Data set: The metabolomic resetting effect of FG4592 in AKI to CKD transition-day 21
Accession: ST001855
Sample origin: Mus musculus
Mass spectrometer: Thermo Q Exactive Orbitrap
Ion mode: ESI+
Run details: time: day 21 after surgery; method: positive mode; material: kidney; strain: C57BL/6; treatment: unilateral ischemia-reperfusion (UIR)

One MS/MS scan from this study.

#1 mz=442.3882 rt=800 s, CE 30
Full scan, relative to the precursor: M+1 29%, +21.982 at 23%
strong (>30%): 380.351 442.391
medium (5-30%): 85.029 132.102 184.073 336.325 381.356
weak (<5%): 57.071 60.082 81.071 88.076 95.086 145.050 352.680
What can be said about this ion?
Ion formula probably C26H52NO4+. The call may need more than this one scan.
